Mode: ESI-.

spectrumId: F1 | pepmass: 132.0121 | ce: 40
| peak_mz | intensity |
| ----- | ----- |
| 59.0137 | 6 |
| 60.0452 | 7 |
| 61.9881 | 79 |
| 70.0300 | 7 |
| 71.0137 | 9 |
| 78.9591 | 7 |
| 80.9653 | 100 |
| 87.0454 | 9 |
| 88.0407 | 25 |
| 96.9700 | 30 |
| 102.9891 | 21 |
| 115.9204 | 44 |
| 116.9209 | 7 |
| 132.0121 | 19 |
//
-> Unassigned. RT = 68 s

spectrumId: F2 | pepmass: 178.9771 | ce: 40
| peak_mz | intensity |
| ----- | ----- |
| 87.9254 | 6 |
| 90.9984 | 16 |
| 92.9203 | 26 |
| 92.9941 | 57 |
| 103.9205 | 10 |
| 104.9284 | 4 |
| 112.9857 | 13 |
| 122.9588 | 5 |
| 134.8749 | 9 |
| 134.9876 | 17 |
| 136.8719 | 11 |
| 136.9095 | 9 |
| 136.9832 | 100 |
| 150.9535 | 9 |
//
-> Likely inorganic or metal-containing ion. Estimated probability 0.80. The spectrum may be mixed. RT = 68 s

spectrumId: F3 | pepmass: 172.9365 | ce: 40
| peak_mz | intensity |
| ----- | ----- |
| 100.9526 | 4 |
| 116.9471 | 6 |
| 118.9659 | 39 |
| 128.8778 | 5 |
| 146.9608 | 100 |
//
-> Likely inorganic or metal-containing ion. Estimated probability 0.80. The spectrum may be mixed. RT = 68 s

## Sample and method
Organism or sample type: Caenorhabditis elegans
Preparation in this study: Pooled samples resuspended in 120 uL water; HSS T3 UPLC, water/acetonitrile with 0.1% formic acid gradient; Q Exactive Orbitrap, positive and negative, 70-1000 m/z, data-dependent MS/MS.
Treatment: heat shock
Fraction: 4-4.5 min
Method: negative mode
This injection: fractionation: fraction 4-4.5 min
Project: Heatshock response of C. elegans using IROA (II)
Repository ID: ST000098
